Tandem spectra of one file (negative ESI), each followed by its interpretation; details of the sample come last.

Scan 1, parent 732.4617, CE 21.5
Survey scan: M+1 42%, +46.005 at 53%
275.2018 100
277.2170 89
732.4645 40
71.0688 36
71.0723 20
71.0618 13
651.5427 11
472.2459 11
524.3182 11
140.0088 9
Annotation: Tentatively the lipid PE 36:7 (C41H68NO8P, [M-H]-). A better scan would help confirm this. Retention 529 s.
Fragment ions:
  732.4645: C41H67NO8P- precursor
  472.2459: C23H39NO7P-
  277.2170: C18H29O2-
  275.2018: C18H27O2-

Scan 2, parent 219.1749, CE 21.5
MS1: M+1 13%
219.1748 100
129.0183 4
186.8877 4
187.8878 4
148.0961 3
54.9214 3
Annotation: Best ion formula, uncertain: C15H23O-. A better scan would help confirm this. Retention 296 s.

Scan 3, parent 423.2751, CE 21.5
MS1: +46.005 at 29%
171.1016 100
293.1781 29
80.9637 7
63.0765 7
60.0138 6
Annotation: Best ion formula, uncertain: C24H39O6-. Retention 97 s.
Fragment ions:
  171.1016: C9H15O3-

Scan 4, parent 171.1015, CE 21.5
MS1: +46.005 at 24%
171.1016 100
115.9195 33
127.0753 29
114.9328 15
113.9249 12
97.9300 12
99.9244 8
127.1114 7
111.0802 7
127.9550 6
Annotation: Losses from the precursor: CO2 to 127.1114, C2H4O2 to 111.0802. Retention 119 s.

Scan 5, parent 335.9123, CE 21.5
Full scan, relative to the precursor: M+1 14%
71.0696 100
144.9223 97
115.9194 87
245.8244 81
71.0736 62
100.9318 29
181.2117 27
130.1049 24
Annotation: Reads as inorganic or metal-containing ion. Retention 436 s.

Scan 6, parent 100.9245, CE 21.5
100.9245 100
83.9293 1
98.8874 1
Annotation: Reads as inorganic or metal-containing ion. A better scan would help confirm this. The spectrum may be mixed. Retention 197 s.

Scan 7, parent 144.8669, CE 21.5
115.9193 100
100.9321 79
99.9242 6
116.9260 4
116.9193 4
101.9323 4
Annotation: Reads as inorganic or metal-containing ion. The spectrum may be mixed. Retention 7 s.

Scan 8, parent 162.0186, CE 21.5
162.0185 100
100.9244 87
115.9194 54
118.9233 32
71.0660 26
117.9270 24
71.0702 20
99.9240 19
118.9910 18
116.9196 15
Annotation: Reads as inorganic or metal-containing ion. The spectrum may be mixed. Retention 490 s.

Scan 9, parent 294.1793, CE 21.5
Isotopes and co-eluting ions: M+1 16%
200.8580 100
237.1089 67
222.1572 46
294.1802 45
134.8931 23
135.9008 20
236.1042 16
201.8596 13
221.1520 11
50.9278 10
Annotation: The ion is C17H25O4-. The selected precursor is its M+1 isotope peak. Retention 152 s.

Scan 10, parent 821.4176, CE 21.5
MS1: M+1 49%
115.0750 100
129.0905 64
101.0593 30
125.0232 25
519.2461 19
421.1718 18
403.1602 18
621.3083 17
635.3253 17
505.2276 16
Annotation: Best ion formula, uncertain: C39H65O18-. Retention 147 s.

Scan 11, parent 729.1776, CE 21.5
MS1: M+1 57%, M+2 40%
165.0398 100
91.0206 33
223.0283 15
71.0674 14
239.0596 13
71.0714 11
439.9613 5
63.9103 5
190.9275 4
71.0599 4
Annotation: Unassigned. Retention 479 s.

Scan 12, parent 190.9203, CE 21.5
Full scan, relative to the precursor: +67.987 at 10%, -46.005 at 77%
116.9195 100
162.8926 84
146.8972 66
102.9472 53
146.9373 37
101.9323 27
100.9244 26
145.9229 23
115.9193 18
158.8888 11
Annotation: Reads as inorganic or metal-containing ion. Retention 596 s.

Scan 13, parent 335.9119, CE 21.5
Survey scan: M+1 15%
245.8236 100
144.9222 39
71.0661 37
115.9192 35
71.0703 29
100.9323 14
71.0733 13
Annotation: Reads as inorganic or metal-containing ion. Retention 517 s.

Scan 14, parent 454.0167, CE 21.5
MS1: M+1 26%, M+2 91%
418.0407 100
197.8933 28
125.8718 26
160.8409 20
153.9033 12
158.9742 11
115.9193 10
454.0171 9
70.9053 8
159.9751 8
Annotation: Reads as inorganic or metal-containing ion. Retention 72 s.

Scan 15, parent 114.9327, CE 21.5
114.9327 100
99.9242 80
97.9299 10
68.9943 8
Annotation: Reads as inorganic or metal-containing ion. A better scan would help confirm this. Retention 183 s.

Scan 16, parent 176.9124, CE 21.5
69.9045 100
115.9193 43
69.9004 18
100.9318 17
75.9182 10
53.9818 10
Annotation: Reads as inorganic or metal-containing ion. Retention 272 s.

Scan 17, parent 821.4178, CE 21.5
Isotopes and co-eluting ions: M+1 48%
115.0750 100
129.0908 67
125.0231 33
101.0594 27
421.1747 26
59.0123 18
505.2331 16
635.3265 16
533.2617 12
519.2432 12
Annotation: Best ion formula, uncertain: C39H65O18-. Retention 190 s.

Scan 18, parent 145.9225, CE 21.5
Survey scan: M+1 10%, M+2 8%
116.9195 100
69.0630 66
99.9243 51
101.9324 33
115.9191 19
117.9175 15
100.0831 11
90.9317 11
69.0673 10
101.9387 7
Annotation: Reads as inorganic or metal-containing ion. Retention 62 s.

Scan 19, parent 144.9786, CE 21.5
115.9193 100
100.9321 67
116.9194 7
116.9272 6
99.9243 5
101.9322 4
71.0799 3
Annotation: Reads as inorganic or metal-containing ion. The spectrum may be mixed. Retention 49 s.

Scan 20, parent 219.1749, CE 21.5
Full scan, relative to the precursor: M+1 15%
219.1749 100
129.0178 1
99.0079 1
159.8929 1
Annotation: Best ion formula, uncertain: C15H23O-. A better scan would help confirm this. Retention 222 s.

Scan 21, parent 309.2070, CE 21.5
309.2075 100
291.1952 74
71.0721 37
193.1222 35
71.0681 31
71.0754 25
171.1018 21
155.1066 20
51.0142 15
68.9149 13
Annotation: C18H29O4-; most likely C18H30O4 as [M-H]-. No structure assigned. Retention 409 s.

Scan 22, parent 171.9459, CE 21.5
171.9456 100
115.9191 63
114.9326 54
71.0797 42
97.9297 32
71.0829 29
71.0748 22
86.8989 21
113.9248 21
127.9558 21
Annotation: Reads as inorganic or metal-containing ion. Retention 193 s.

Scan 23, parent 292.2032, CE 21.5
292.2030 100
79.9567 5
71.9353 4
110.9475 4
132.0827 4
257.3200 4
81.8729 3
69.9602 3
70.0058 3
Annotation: Best ion formula, uncertain: C15H31O3S-. The selected precursor is its M+1 isotope peak. Retention 105 s.

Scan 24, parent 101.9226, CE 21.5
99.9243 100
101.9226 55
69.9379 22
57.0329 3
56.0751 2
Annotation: Reads as inorganic or metal-containing ion. The spectrum may be mixed. Retention 616 s.

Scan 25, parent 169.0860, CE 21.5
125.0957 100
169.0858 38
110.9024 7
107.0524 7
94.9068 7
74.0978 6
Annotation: Losses from the precursor: CO2 to 125.0957. Retention 438 s.

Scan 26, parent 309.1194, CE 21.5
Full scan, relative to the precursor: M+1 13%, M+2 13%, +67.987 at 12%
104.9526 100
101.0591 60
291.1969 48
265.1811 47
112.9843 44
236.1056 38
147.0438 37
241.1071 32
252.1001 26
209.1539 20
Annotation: Best ion formula, uncertain: C12H21O9-. This spectrum alone may not be enough to confirm it. Retention 59 s.

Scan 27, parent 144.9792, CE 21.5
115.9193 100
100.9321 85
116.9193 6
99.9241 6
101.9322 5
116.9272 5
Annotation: Reads as inorganic or metal-containing ion. The spectrum may be mixed. Retention 6 s.

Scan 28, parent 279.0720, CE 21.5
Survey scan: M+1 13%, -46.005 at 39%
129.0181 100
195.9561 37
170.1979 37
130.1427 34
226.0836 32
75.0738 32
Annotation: The ion is C10H15O9-. A better scan would help confirm this. Retention 151 s.

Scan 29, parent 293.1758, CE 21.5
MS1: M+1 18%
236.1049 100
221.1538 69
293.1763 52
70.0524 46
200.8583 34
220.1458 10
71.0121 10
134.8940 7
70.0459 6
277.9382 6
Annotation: C17H25O4-; most likely C17H26O4 as [M-H]-. No structure assigned. A better scan would help confirm this. Retention 343 s.
Fragment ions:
  293.1763: C17H25O4- precursor
  236.1049: C13H16O4-•
  221.1538: C14H21O2- loss of C3H4O2
  220.1458: C14H20O2-•
Chance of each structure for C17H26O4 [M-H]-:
  CC(C)(C)C1=CC(O)(CCC(=O)O)C=C(C(C)(C)C)C1=O 0.33
  CCOC(=O)C1=CC(O)(C(C)(C)C)C(=O)C(C(C)(C)C)=C1 0.04
  (3,5-ditert-butyl-4-hydroxyphenyl) 3-hydroxypropanoate, CC(C)(C)c1cc(OC(=O)CCO)cc(C(C)(C)C)c1O 0.04
  none of these 0.59

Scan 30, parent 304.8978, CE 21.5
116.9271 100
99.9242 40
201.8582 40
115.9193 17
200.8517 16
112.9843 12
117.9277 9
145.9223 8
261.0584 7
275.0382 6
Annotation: Reads as inorganic or metal-containing ion. The spectrum may be mixed. Retention 87 s.

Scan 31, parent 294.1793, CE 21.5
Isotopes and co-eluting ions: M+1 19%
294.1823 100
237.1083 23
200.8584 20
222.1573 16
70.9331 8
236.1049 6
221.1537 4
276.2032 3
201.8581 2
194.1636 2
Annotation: The ion is C17H25O4-. The selected precursor is its M+1 isotope peak. Retention 89 s.

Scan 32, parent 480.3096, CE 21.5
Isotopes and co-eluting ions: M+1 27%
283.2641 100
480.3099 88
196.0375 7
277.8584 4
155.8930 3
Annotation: Likely the lipid LPE 18:0 (C23H48NO7P, [M-H]-). Retention 273 s.
Fragment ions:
  480.3099: C23H47NO7P- precursor
  283.2641: C18H35O2- loss of C5H12NO5P
  196.0375: C5H11NO5P-

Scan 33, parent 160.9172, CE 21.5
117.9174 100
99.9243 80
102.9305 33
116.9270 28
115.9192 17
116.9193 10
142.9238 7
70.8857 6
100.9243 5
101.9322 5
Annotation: Reads as inorganic or metal-containing ion. The spectrum may be mixed. Retention 616 s.

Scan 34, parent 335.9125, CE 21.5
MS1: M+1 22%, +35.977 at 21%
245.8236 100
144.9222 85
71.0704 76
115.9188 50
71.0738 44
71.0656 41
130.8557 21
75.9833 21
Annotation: Reads as inorganic or metal-containing ion. Retention 459 s.

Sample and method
Species: Solanum lycopersicum
Mass spectrometer: Thermo Q Exactive Plus Orbitrap
Method: C30 reversed phase, negative mode
Material: roots
Strain: Moneymaker
Treatment: control (no waterlogging)
Extract: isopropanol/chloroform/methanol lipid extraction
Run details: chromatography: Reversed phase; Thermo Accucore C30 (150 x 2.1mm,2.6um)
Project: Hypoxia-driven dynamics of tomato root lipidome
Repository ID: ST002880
